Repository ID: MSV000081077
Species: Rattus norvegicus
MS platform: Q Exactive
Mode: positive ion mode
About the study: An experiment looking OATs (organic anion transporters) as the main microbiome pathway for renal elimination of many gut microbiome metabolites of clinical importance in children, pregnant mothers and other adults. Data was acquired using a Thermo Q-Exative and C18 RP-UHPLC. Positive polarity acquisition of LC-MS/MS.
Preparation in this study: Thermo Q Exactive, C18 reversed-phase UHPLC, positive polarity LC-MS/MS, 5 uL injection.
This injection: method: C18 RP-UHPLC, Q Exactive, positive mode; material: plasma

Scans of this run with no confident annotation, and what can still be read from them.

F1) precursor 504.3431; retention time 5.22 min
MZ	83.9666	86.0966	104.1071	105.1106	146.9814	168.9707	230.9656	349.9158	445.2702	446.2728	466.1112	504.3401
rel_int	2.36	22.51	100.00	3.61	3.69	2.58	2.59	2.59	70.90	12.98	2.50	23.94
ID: A weak lead: LPC O-16:0, C24H52NO6P, [M+Na]+. Confidence 0.64.
Assigned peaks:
  86.0966: C5H12N+
  104.1071: C5H14NO+
  445.2702: C21H43NaO6P+ (C3H9N lost)
  504.3401: C24H52NNaO6P+ precursor

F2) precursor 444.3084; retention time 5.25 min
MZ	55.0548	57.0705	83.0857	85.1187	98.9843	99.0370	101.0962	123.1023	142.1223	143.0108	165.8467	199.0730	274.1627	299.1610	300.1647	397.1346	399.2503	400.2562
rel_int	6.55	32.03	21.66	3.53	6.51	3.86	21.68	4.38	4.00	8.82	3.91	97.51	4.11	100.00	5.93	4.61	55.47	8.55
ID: Likely formula C20H43O7P ([M+NH4]+, ion C20H47NO7P+). Likely class: Organic phosphoric acids and derivatives. Confidence 0.87.
Assigned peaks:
  55.0548: C4H7+
  57.0705: C4H9+
  83.0857: C6H11+
  98.9843: H4O4P+
  101.0962: C6H13O+
  143.0108: C2H8O5P+
  199.0730: C6H16O5P+
  299.1610: C12H28O6P+ (C8H19NO lost)
  399.2503: C18H40O7P+ (C2H7N lost)

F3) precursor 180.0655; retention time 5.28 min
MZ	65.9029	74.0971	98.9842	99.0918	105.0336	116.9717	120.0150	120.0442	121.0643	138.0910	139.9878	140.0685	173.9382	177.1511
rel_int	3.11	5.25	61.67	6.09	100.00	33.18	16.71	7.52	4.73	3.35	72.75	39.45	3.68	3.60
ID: Composition C9H10NO3+; not identified further. Some main peaks are unassigned, so the spectrum may be mixed.

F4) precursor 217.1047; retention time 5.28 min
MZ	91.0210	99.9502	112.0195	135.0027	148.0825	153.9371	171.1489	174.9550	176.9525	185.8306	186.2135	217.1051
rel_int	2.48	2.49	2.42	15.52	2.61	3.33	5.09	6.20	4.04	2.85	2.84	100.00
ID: Likely inorganic or metal-containing ion. A better scan would help confirm this. Confidence 0.78.

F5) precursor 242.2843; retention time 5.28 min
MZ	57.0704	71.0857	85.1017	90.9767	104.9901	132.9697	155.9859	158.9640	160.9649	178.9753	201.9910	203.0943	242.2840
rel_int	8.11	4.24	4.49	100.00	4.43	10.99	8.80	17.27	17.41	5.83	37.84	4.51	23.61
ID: Best ion formula, uncertain: C16H36N+. Some main peaks are unassigned, so the spectrum may be mixed.

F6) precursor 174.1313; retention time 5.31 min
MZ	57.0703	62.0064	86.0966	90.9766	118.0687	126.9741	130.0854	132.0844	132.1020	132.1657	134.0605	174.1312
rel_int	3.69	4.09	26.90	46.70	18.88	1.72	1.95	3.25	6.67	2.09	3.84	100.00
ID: Best ion formula, uncertain: C9H20NS+.

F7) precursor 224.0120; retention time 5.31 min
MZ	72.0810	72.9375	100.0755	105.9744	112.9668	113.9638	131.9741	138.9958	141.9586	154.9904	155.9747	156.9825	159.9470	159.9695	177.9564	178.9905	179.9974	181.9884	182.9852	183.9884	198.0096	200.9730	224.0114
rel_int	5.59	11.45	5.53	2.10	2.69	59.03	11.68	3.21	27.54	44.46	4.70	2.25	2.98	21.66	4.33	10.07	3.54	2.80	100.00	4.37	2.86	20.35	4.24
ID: Likely inorganic or metal-containing ion. Confidence 0.80.

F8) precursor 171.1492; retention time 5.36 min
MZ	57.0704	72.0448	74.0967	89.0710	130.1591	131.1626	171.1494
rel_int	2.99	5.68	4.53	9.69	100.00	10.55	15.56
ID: Best ion formula, uncertain: C9H19N2O+. The call may need more than this one scan. Some main peaks are unassigned, so the spectrum may be mixed.
